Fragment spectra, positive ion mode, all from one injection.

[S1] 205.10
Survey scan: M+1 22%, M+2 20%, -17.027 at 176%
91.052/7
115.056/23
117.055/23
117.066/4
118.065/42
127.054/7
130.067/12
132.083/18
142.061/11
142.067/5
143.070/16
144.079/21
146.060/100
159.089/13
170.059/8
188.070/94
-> Reads as inorganic or metal-containing ion. A better scan would help confirm this. It comes off at 4.2 min.

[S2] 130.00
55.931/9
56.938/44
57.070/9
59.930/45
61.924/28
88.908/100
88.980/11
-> Reads as inorganic or metal-containing ion. It comes off at 4.2 min.

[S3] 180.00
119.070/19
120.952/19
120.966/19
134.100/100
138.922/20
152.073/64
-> Reads as inorganic or metal-containing ion. A better scan would help confirm this. It comes off at 4.2 min.

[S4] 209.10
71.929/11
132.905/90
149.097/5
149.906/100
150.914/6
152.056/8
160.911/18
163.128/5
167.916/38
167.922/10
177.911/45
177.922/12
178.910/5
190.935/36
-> Reads as inorganic or metal-containing ion. It comes off at 4.2 min.

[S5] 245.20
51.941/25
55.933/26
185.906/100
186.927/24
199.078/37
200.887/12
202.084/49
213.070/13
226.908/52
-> Reads as inorganic or metal-containing ion. A better scan would help confirm this. It comes off at 4.2 min.

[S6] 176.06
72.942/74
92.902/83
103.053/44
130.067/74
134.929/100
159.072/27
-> Reads as inorganic or metal-containing ion. A better scan would help confirm this. It comes off at 4.2 min.

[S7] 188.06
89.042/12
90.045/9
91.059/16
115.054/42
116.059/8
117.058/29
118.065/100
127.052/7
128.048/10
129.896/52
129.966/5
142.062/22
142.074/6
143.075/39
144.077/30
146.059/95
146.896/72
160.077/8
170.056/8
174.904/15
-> Reads as inorganic or metal-containing ion. A better scan would help confirm this. It comes off at 4.2 min.

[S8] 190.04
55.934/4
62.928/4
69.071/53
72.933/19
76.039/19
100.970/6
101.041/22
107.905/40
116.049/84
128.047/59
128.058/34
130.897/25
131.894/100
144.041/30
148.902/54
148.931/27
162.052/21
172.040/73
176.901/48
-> Reads as inorganic or metal-containing ion. A better scan would help confirm this. It comes off at 4.2 min.

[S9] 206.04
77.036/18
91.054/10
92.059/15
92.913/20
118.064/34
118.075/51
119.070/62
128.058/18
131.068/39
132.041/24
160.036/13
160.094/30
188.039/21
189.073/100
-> Reads as siloxane background ion. A better scan would help confirm this. It comes off at 4.2 min.

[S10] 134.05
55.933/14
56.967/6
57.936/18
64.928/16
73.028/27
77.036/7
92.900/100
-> Reads as inorganic or metal-containing ion. A better scan would help confirm this. It comes off at 4.2 min.

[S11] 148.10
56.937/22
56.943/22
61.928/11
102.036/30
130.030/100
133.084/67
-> Reads as inorganic or metal-containing ion. A better scan would help confirm this. It comes off at 4.3 min.

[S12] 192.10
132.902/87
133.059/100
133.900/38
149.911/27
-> Reads as inorganic or metal-containing ion. A better scan would help confirm this. It comes off at 4.3 min.

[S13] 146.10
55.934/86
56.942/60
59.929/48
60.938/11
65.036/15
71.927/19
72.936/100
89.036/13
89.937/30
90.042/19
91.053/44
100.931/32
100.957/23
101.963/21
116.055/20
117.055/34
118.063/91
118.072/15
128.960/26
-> Reads as inorganic or metal-containing ion. It comes off at 4.3 min.

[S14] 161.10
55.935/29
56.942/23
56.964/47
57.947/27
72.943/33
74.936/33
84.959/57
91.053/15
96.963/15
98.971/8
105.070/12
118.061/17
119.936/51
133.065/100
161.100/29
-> Reads as inorganic or metal-containing ion. A better scan would help confirm this. It comes off at 4.3 min.

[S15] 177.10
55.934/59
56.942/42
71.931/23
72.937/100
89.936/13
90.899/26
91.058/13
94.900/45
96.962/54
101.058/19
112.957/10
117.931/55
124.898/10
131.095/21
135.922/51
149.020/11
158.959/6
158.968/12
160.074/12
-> Reads as inorganic or metal-containing ion. It comes off at 4.3 min.

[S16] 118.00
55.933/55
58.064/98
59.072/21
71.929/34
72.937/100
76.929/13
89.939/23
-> Reads as inorganic or metal-containing ion. It comes off at 4.3 min.

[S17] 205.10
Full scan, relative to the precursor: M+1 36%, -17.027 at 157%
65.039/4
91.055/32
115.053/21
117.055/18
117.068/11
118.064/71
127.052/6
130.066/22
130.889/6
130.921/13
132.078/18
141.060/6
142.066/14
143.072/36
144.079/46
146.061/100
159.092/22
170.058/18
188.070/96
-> Reads as inorganic or metal-containing ion. A better scan would help confirm this. It comes off at 4.3 min.

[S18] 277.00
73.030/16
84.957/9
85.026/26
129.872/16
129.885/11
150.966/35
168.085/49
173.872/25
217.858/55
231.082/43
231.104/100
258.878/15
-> Reads as inorganic or metal-containing ion. A better scan would help confirm this. It comes off at 4.3 min.

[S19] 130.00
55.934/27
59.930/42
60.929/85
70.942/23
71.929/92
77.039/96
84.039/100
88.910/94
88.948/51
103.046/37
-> Reads as inorganic or metal-containing ion. It comes off at 4.3 min.

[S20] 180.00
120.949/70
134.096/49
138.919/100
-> Reads as inorganic or metal-containing ion. A better scan would help confirm this. It comes off at 4.3 min.

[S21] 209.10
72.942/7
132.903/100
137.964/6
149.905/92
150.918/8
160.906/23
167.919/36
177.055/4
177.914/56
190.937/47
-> Reads as inorganic or metal-containing ion. It comes off at 4.3 min.

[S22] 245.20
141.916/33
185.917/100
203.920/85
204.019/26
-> Reads as inorganic or metal-containing ion. A better scan would help confirm this. It comes off at 4.3 min.

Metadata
Organism: Mus musculus
Acquired on: ABI Sciex 5600 TripleTOF
Run details: material: serum; treatment: untreated control; genotype: wild type; chromatography: Reversed phase; ACQUITY UPLC BEH C18 (100 x 2.1mm,1.7um)
Data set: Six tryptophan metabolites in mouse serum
